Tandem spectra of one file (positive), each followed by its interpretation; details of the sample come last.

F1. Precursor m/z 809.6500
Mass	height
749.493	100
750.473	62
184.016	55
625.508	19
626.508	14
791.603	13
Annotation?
Ion formula probably C47H90N2O6P+. A better scan would help confirm this. Much of the strong signal is not assigned to this ion. Observed at 1275 s.

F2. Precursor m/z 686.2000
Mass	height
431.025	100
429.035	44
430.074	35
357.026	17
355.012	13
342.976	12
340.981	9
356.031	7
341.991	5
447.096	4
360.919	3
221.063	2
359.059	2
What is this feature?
Likely siloxane background ion. A better scan would help confirm this. (p = 0.93). Observed at 1294 s.

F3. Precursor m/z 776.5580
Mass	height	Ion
392.246	100	C23H37O3P+•
385.255	37
758.508	12
184.009	7
635.467	4
294.280	3
651.557	2
Annotation?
Ion formula probably C45H79NO7P+. (p = 0.52). Observed at 1298 s.

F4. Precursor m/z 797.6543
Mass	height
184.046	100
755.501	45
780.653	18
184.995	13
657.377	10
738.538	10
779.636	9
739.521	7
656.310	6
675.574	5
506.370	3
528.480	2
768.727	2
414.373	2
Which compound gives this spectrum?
Ion formula probably C46H90N2O6P+. A better scan would help confirm this. Observed at 1298 s.

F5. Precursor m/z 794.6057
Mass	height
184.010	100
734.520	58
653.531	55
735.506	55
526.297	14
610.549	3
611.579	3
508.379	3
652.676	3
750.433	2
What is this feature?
Ion formula probably C46H85NO7P+. A better scan would help confirm this. Much of the strong signal is not assigned to this ion. Observed at 1300 s.

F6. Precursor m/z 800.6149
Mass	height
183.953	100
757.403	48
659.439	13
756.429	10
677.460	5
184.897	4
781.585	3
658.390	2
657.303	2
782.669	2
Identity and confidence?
Ion formula C45H87NO8P+; adduct and structure open. A better scan would help confirm this. Much of the strong signal is not assigned to this ion. Observed at 1301 s.

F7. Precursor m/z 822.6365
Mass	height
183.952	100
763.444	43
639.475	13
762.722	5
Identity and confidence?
Ion formula probably C48H89NO7P+. A better scan would help confirm this. Much of the strong signal is not assigned to this ion. Observed at 1306 s.

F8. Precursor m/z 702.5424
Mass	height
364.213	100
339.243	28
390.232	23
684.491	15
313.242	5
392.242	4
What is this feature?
Ion formula C39H77NO7P+; adduct and structure open. A better scan would help confirm this. Observed at 1309 s.

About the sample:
Organism: Homo sapiens
Acquired on: LTQ Velos ETD
Study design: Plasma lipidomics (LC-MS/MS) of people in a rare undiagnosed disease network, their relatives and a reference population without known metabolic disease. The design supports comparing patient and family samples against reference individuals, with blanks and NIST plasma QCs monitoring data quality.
This injection: material: blood plasma; method: LC-MS/MS lipidomics positive mode; clinical group: undiagnosed disease network participant (proband or relative)
Data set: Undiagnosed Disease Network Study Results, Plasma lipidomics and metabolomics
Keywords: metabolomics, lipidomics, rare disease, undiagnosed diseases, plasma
